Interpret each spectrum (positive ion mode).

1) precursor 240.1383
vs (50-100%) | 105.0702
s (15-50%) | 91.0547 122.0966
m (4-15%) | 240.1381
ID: Likely 2-phenyl-N-(2-phenylethyl)acetamide, O=C(Cc1ccccc1)NCCc1ccccc1 (C16H17NO, [M+H]+). Likely class: Benzene and substituted derivatives. Estimated probability 0.72. It comes off at 4.5 min.
Possible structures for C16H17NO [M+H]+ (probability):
  2-phenyl-N-(2-phenylethyl)acetamide, O=C(Cc1ccccc1)NCCc1ccccc1, p=0.72
  not listed, p=0.28
Annotated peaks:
  240.1381 C16H18NO+ precursor
  122.0966 C8H12N+ (piece *NCCc1ccccc1)
  105.0702 C8H9+ (piece *CCc1ccccc1)
  91.0547 C7H7+ benzyl/tropylium

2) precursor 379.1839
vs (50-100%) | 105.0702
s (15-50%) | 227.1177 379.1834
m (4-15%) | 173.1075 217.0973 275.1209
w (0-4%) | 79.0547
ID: Likely formula C23H26N2OS ([M+H]+, ion C23H27N2OS+). Estimated probability 0.75. It comes off at 4.5 min.
Annotated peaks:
  379.1834 C23H27N2OS+ precursor
  275.1209 C15H19N2OS+
  227.1177 C14H15N2O+
  173.1075 C11H13N2+
  105.0702 C8H9+

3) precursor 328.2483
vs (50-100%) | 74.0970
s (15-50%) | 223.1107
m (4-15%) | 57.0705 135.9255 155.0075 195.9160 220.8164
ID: The ion is C18H34NO4+. A better scan would help confirm this. Estimated probability 0.95. It comes off at 4.5 min.
Annotated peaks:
  74.0970 C4H12N+
  57.0705 C4H9+

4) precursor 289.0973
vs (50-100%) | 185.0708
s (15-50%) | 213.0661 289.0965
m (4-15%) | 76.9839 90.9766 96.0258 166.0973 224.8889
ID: Tentatively Eudistomin y1, O=C(c1ccc(O)cc1)c1nccc2c1[nH]c1ccccc12 (C18H12N2O2, [M+H]+). Estimated probability 0.51. It comes off at 4.5 min.
Possible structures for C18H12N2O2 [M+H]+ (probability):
  Eudistomin y1, O=C(c1ccc(O)cc1)c1nccc2c1[nH]c1ccccc12, p=0.51
  not listed, p=0.49
Annotated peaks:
  289.0965 C18H13N2O2+ precursor
  213.0661 C12H9N2O2+ (C6H4 lost)
  185.0708 C11H9N2O+

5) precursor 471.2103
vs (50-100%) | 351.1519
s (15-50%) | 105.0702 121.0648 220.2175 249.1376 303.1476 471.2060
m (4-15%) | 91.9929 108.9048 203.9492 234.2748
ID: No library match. Formula: undetermined. Low-mass fragments fit 121.0648 C8H9O+, 105.0702 C8H9+. It comes off at 4.6 min.

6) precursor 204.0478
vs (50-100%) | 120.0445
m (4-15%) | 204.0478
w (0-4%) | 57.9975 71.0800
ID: Tentative composition C11H10NOS+. Estimated probability 0.83. It comes off at 4.6 min.
Annotated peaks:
  204.0478 C11H10NOS+ precursor
  120.0445 C7H6NO+ (C4H4S lost)

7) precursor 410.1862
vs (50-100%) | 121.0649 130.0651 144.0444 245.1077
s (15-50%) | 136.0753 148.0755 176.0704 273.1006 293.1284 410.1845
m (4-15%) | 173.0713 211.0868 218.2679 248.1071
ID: Likely formula C26H23N3O2 ([M+H]+, ion C26H24N3O2+). Estimated probability 0.83. It comes off at 4.6 min.
Annotated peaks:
  410.1845 C26H24N3O2+ precursor
  293.1284 C18H17N2O2+
  248.1071 C17H14NO+
  245.1077 C17H13N2+
  211.0868 C13H11N2O+
  176.0704 C10H10NO2+
  173.0713 C10H9N2O+
  148.0755 C9H10NO+
  144.0444 C9H6NO+
  136.0753 C8H10NO+
  130.0651 C9H8N+
  121.0649 C8H9O+

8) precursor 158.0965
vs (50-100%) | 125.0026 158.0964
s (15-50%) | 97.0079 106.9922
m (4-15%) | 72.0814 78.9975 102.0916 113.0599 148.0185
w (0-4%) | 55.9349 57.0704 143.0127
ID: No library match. Formula: undetermined. It comes off at 4.6 min.

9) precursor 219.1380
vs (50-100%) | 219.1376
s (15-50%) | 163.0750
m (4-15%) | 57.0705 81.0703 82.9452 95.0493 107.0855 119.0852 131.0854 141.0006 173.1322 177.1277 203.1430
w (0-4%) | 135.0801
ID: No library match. Formula: undetermined. Precursor loses C2H2O to 177.1277, CH2O2 to 173.1322, C4H8 to 163.0750. Low-mass fragments fit 173.1322 C13H17+, 135.0801 C9H11O+, 131.0854 C10H11+, 119.0852 C9H11+, 107.0855 C8H11+, 95.0493 C6H7O+, 81.0703 C6H9+. It comes off at 4.7 min.

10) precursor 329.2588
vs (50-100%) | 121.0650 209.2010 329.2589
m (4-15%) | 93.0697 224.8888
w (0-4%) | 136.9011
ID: Likely formula C21H32N2O ([M+H]+, ion C21H33N2O+). Estimated probability 0.87. It comes off at 4.8 min.
Annotated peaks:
  329.2589 C21H33N2O+ precursor
  209.2010 C13H25N2+
  121.0650 C8H9O+
  93.0697 C7H9+

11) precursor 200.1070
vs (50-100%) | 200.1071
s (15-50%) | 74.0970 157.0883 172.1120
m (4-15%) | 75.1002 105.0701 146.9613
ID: The ion is C13H14NO+. Estimated probability 1.00. It comes off at 4.8 min.
Possible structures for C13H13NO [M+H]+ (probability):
  1-(2,6-dimethylphenyl)pyrrole-2-carbaldehyde, Cc1cccc(C)c1-n1cccc1C=O, p=0.13
  1-(2,3-dimethylphenyl)pyrrole-2-carbaldehyde, Cc1cccc(-n2cccc2C=O)c1C, p=0.06
  not listed, p=0.81
Annotated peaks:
  200.1071 C13H14NO+ precursor
  172.1120 C12H14N+ (CO lost)
  157.0883 C11H11N+•
  105.0701 C8H9+ (C5H5NO lost)

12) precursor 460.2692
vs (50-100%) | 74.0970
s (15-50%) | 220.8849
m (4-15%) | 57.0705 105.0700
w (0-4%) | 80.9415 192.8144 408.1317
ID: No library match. Tentative formulas, best first: C26H38NO6+ (52% of fragment height). Low-mass fragments fit 105.0700 C8H9+, 74.0970 C4H12N+. It comes off at 4.8 min.

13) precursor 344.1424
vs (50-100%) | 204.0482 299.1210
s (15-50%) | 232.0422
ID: Tentative composition C18H22N3O2S+. Estimated probability 0.52. It comes off at 4.8 min.
Annotated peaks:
  299.1210 C17H19N2OS+ (CH3NO lost)
  232.0422 C12H10NO2S+
  204.0482 C11H10NOS+

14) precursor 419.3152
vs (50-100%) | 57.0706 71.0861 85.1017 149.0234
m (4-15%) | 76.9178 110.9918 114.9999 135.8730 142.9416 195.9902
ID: Likely formula C26H42O4 ([M+H]+, ion C26H43O4+). Estimated probability 0.97. It comes off at 5.0 min.
Possible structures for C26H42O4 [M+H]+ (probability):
  Diisononyl phthalate, CC(C)CCCCCCOC(=O)c1ccccc1C(=O)OCCCCCCC(C)C, p=0.30
  Bis(3,5,5-trimethylhexyl) phthalate, CC(CCOC(=O)c1ccccc1C(=O)OCCC(C)CC(C)(C)C)CC(C)(C)C, p=0.05
  bis(2,4-dimethylheptyl) benzene-1,2-dicarboxylate, CCCC(C)CC(C)COC(=O)c1ccccc1C(=O)OCC(C)CC(C)CCC, p=0.03
  not listed, p=0.62
Annotated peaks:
  149.0234 C8H5O3+
  85.1017 C6H13+
  71.0861 C5H11+
  57.0706 C4H9+

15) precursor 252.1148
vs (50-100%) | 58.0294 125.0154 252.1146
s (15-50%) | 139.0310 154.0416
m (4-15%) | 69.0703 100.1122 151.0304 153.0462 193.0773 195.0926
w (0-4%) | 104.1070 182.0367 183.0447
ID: Likely formula C14H18ClNO ([M+H]+, ion C14H19ClNO+). Likely class: Benzene and substituted derivatives. Estimated probability 0.86. It comes off at 5.0 min.
Annotated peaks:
  252.1146 C14H19ClNO+ precursor
  193.0773 C12H14Cl+ (C2H5NO lost)
  154.0416 C8H9ClN+ (C6H10O lost)
  153.0462 C9H10Cl+ (C5H9NO lost)
  151.0304 C9H8Cl+
  139.0310 C8H8Cl+
  125.0154 C7H6Cl+
  100.1122 C6H14N+
  69.0703 C5H9+
  58.0294 C2H4NO+

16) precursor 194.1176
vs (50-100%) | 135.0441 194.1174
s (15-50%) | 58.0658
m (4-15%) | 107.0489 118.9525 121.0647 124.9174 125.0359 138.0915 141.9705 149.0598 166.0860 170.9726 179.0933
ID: Tentatively (4-carboxyphenyl)methyl-trimethylazanium, C[N+](C)(C)Cc1ccc(C(=O)O)cc1 (C11H16NO2, [M]+). Estimated probability 0.54. It comes off at 5.1 min.
Possible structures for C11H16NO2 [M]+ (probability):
  (4-carboxyphenyl)methyl-trimethylazanium, C[N+](C)(C)Cc1ccc(C(=O)O)cc1, p=0.54
  (3-carboxyphenyl)methyl-trimethylazanium, C[N+](C)(C)Cc1cccc(C(=O)O)c1, p=0.06
  not listed, p=0.40
Annotated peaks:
  194.1174 C11H16NO2+ precursor
  166.0860 C9H12NO2+ (C2H4 lost)
  149.0598 C9H9O2+ (C2H7N lost)
  138.0915 C8H12NO+ (C3H4O lost)
  135.0441 C8H7O2+ (C3H9N lost)
  121.0647 C8H9O+ (C3H7NO lost)
  107.0489 C7H7O+ (C4H9NO lost)
  58.0658 C3H8N+

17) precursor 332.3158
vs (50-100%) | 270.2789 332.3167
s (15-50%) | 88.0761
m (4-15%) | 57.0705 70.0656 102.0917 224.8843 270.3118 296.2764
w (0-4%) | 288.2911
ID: Likely formula C19H41NO3 ([M+H]+, ion C19H42NO3+). Estimated probability 0.90. It comes off at 5.1 min.
Possible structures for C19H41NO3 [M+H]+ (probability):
  CCCCCCCCCCCCCN(CCO)CCOCCO (in silico), p=0.20
  not listed, p=0.80
Annotated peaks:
  332.3167 C19H42NO3+ precursor
  270.2789 C17H36NO+ (C2H6O2 lost)
  102.0917 C5H12NO+
  88.0761 C4H10NO+
  70.0656 C4H8N+
  57.0705 C4H9+

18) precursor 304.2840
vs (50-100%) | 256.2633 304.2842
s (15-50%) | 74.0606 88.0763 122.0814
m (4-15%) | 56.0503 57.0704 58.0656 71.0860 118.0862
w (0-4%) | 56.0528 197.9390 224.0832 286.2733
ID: [M+H]+ of C17H37NO3; a weak lead is N,N-bis(2-hydroxyethyl)tridecan-1-amine oxide, CCCCCCCCCCCCC[N+]([O-])(CCO)CCO or something close to it. Estimated probability 0.56. It comes off at 5.1 min.
Possible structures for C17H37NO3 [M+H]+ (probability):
  N,N-bis(2-hydroxyethyl)tridecan-1-amine oxide, CCCCCCCCCCCCC[N+]([O-])(CCO)CCO, p=0.56
  not listed, p=0.44
Annotated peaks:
  304.2842 C17H38NO3+ precursor
  256.2633 C16H34NO+ (CH4O2 lost)
  122.0814 C4H12NO3+
  118.0862 C5H12NO2+
  88.0763 C4H10NO+
  74.0606 C3H8NO+
  71.0860 C5H11+
  58.0656 C3H8N+
  57.0704 C4H9+
  56.0503 C3H6N+

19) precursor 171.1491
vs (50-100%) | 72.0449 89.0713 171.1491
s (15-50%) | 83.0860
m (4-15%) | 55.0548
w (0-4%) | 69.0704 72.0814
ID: Likely formula C9H18N2O ([M+H]+, ion C9H19N2O+). Estimated probability 0.90. It comes off at 5.3 min.
Possible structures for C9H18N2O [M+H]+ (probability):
  3-Cyclohexyl-1,1-dimethylurea, CN(C)C(=O)NC1CCCCC1, p=0.28
  not listed, p=0.72
Annotated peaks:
  171.1491 C9H19N2O+ precursor
  89.0713 C3H9N2O+ (C6H10 lost)
  83.0860 C6H11+ (C3H8N2O lost)
  72.0449 C3H6NO+ (C6H13N lost)
  55.0548 C4H7+

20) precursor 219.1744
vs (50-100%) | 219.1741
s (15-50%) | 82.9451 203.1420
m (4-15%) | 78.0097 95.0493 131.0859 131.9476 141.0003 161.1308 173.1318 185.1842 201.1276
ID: The ion is C15H23O+. A better scan would help confirm this. It comes off at 5.3 min.

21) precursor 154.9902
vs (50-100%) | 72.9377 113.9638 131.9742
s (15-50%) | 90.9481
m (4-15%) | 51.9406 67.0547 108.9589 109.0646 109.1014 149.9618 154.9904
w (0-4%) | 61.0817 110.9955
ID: Reads as inorganic or metal-containing ion. Estimated probability 0.80. It comes off at 5.3 min.

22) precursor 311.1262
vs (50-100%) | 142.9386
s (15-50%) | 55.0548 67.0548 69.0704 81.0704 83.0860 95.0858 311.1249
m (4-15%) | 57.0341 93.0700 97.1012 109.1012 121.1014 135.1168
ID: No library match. Formula: undetermined. Low-mass fragments fit 135.1168 C10H15+, 121.1014 C9H13+, 109.1012 C8H13+, 97.1012 C7H13+, 95.0858 C7H11+, 93.0700 C7H9+, 83.0860 C6H11+, 81.0704 C6H9+, 69.0704 C5H9+, 67.0548 C5H7+, 57.0341 C3H5O+. It comes off at 5.3 min.

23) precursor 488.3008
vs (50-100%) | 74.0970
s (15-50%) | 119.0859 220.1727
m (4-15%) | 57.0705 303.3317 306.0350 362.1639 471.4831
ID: Tentative composition C28H42NO6+. A better scan would help confirm this. Estimated probability 0.72. It comes off at 5.4 min.
Annotated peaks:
  119.0859 C9H11+
  74.0970 C4H12N+
  57.0705 C4H9+

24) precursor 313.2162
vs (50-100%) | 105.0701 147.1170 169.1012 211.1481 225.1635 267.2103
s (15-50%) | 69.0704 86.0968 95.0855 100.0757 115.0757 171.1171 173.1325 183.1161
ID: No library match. Formula: undetermined. Precursor loses CH2O2 to 267.2103. Low-mass fragments fit 173.1325 C13H17+, 171.1171 C13H15+, 169.1012 C13H13+, 147.1170 C11H15+, 115.0757 C6H11O2+, 105.0701 C8H9+, 100.0757 C5H10NO+, 95.0855 C7H11+, 86.0968 C5H12N+, 69.0704 C5H9+. It comes off at 5.4 min.

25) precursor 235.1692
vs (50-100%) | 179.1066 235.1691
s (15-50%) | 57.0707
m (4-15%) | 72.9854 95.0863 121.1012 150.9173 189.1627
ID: Likely 3,5-Ditert-butyl-4-hydroxybenzaldehyde, CC(C)(C)c1cc(C=O)cc(C(C)(C)C)c1O (C15H22O2, [M+H]+). Estimated probability 0.86. It comes off at 5.4 min.
Possible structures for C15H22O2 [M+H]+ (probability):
  3,5-Ditert-butyl-4-hydroxybenzaldehyde, CC(C)(C)c1cc(C=O)cc(C(C)(C)C)c1O, p=0.86
  3,5-Di-tert-butylsalicylaldehyde, CC(C)(C)c1cc(C=O)c(O)c(C(C)(C)C)c1, p=0.06
  not listed, p=0.08
Annotated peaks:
  235.1691 C15H23O2+ precursor
  179.1066 C11H15O2+ (piece *c1cc(C=O)cc(C(C)(C)C)c1O)
  121.1012 C9H13+
  95.0863 C7H11+
  57.0707 C4H9+ (piece *C(C)(C)C)

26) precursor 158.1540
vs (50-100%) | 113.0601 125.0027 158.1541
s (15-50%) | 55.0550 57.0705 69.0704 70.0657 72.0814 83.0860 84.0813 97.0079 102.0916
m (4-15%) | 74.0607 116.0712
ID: Likely formula C9H19NO ([M+H]+, ion C9H20NO+). Estimated probability 0.80. It comes off at 5.4 min.
Possible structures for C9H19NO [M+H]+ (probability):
  1-Hydroxy-2,2,6,6-tetramethylpiperidine, CC1(C)CCCC(C)(C)N1O, p=0.35
  1-nitrosononane, CCCCCCCCCN=O (in silico), p=0.05
  7-methyl-1-nitrosooctane, CC(C)CCCCCCN=O, p=0.04
  not listed, p=0.56
Annotated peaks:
  158.1541 C9H20NO+ precursor
  102.0916 C5H12NO+ (C4H8 lost)
  84.0813 C5H10N+ (C4H10O lost)
  83.0860 C6H11+ (C3H9NO lost)
  74.0607 C3H8NO+ (C6H12 lost)
  72.0814 C4H10N+ (C5H10O lost)
  70.0657 C4H8N+ (C5H12O lost)
  69.0704 C5H9+ (C4H11NO lost)
  57.0705 C4H9+
  55.0550 C4H7+

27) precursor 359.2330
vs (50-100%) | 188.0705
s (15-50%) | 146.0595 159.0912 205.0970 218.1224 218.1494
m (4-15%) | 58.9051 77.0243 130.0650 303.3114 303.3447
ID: Tentatively C10:0 N-Acyl Tryptophan, CCCCCCCCCC(=O)NC(Cc1c[nH]c2ccccc12)C(=O)O (C21H30N2O3, [M+H]+). Estimated probability 0.56. It comes off at 5.5 min.
Possible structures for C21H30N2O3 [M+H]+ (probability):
  C10:0 N-Acyl Tryptophan, CCCCCCCCCC(=O)NC(Cc1c[nH]c2ccccc12)C(=O)O, p=0.56
  not listed, p=0.44
Annotated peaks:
  205.0970 C11H13N2O2+
  188.0705 C11H10NO2+
  159.0912 C10H11N2+
  146.0595 C9H8NO+
  130.0650 C9H8N+
  77.0243 C2H5O3+

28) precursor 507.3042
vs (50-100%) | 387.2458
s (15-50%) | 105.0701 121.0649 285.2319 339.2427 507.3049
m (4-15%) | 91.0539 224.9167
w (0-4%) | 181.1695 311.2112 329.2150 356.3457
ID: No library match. Tentative formulas, best first: C31H43N2O2S+ (86% of fragment height). Low-mass fragments fit 121.0649 C8H9O+, 105.0701 C8H9+. It comes off at 5.5 min.

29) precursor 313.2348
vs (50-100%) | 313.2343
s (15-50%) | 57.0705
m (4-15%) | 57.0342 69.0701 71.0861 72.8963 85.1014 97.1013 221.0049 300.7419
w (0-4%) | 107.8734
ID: [M+Na]+ of C16H34O4; a weak lead is 2-[2-(2-decoxyethoxy)ethoxy]ethanol, CCCCCCCCCCOCCOCCOCCO or something close to it. Another ion of the same compound would help confirm this. Estimated probability 0.50. It comes off at 5.5 min.
Annotated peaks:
  313.2343 C16H34NaO4+ precursor
  97.1013 C7H13+
  85.1014 C6H13+
  71.0861 C5H11+
  69.0701 C5H9+
  57.0705 C4H9+
  57.0342 C3H5O+

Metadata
Sample origin: Escherichia coli
Mass spectrometer: Q Exactive HF
Preparation in this study: Bacterial cultures with pooled xenobiotics sampled at several time points; LC-MS/MS on a Q Exactive HF.
Run details: method: Q Exactive HF; time: time point 9
Title: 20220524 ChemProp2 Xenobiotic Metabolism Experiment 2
